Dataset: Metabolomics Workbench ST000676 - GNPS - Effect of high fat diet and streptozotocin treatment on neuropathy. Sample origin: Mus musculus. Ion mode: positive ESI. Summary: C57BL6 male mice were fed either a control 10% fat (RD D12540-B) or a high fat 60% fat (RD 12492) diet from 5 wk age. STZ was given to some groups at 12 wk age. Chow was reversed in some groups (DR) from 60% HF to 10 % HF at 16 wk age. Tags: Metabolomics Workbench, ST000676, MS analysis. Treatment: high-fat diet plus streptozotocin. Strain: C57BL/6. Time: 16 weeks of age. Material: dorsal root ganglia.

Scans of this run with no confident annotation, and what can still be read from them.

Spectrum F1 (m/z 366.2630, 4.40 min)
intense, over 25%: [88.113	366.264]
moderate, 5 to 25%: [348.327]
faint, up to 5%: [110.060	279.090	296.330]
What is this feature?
Tentative formulas, best first: C21H36NO4+ 0.55. Fragments with one fitting formula: 88.113 C5H14N+.

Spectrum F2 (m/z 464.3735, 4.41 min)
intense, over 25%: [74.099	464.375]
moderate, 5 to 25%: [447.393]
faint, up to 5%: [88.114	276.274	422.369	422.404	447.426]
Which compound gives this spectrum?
Best ion formula, uncertain: C28H50NO4+. A better scan would help confirm this.

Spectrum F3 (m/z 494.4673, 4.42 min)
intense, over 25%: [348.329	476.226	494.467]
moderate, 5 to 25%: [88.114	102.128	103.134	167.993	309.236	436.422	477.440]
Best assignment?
Mass differences fit NH3 to 477.440. Fragments with one fitting formula: 102.128 C6H16N+.

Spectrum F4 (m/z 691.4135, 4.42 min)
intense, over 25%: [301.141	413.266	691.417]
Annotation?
Best ion formula, uncertain: C40H60NaO8+. A better scan would help confirm this.

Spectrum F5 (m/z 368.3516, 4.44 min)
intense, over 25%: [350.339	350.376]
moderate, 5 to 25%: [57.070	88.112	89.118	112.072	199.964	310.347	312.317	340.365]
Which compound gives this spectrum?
Peaks explained: 350.339 C23H44NO+, 310.347 C21H44N+, 88.112 C5H14N+, 57.070 C4H9+. C23H46NO2+; most likely C23H45NO2 as [M+H]+. No structure assigned.
Ranked candidates for C23H45NO2 [M+H]+: CCCCCCC(O)CCCCCCCCCCC(=O)N1CCCCC1 (in silico) (6%) | CCCCCCCCCCCCCCCC(O)CC(=O)N1CCCCC1 (in silico) (3%) | other (91%)

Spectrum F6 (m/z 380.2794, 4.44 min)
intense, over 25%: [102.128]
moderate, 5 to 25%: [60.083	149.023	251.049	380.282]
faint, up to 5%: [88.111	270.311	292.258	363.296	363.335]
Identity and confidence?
Tentative formulas, best first: C22H38NO4+ 0.71. If right, neutral C22H37NO4, [M+H]+. Fragments with one fitting formula: 102.128 C6H16N+.

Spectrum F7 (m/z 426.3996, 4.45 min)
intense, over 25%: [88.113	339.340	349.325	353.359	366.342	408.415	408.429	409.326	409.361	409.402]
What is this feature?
Fragments with one fitting formula: 88.113 C5H14N+.

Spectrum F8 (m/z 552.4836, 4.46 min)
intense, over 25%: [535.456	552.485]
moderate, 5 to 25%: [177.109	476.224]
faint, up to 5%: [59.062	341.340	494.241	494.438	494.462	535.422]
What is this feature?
C30H66NO7+; most likely C30H62O7 as [M+NH4]+. No structure assigned. A better scan would help confirm this.
Ranked candidates for C30H62O7 [M+NH4]+: CCCCCCCCCCCCCCCCCCOCCOCCOCCOCCOCCOCCO (39%) | other (61%)

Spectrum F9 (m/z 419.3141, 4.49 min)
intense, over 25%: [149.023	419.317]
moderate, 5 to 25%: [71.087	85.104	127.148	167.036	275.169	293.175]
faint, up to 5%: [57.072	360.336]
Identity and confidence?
C26H43O4+; most likely C26H42O4 as [M+H]+. No structure assigned. A better scan would help confirm this.
Ranked candidates for C26H42O4 [M+H]+: Diisononyl phthalate, CC(C)CCCCCCOC(=O)c1ccccc1C(=O)OCCCCCCC(C)C (25%) | Bis(3,5,5-trimethylhexyl) phthalate, CC(CCOC(=O)c1ccccc1C(=O)OCCC(C)CC(C)(C)C)CC(C)(C)C (4%) | bis(4,5-dimethylheptyl) benzene-1,2-dicarboxylate, CCC(C)C(C)CCCOC(=O)c1ccccc1C(=O)OCCCC(C)C(C)CC (4%) | other (67%)

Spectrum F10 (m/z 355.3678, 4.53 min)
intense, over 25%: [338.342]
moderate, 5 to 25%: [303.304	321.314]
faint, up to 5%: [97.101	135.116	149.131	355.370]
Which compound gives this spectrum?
Best ion formula, uncertain: C22H47N2O+.

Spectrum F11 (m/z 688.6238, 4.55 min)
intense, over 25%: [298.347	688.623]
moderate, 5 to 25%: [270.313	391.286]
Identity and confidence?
Tentative formulas, best first: C44H82NO4+ 0.52. If C44H82NO4+: assigned ions: 391.286 C24H39O4+, 298.347 C20H44N+.

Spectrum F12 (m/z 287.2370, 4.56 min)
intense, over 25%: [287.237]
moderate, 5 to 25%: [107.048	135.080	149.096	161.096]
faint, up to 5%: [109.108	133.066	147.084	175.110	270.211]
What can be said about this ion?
Best ion formula, uncertain: C20H31O+. A better scan would help confirm this.

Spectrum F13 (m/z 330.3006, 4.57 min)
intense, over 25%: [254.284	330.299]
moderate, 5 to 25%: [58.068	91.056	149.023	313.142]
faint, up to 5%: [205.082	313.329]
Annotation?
Best ion formula, uncertain: C19H40NO3+.

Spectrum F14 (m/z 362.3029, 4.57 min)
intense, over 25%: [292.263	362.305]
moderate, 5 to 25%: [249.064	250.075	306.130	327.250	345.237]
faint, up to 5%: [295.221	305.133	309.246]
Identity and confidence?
Best ion formula, uncertain: C21H41NNaO2+. Another ion of the same compound would help confirm this.

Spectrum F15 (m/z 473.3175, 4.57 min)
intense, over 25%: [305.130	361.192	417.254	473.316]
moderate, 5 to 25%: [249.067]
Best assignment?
Best ion formula, uncertain: C29H46O3P+.
Ranked candidates for C29H45O3P [M+H]+: CC(C)(C)c1ccc(OP(C)(=O)Oc2ccc(C(C)(C)C)cc2C(C)(C)C)c(C(C)(C)C)c1 (30%) | bis(2,4-ditert-butylphenyl) methyl phosphite, COP(Oc1ccc(C(C)(C)C)cc1C(C)(C)C)Oc1ccc(C(C)(C)C)cc1C(C)(C)C (11%) | Cc1cc(C(C)(C)C)c(OP(O)Oc2ccc(C(C)(C)C)cc2C(C)(C)C)c(C(C)(C)C)c1 (4%) | Cc1cc(C(C)(C)C)cc(C(C)(C)C)c1OP(O)Oc1ccc(C(C)(C)C)cc1C(C)(C)C (3%) | other (52%)
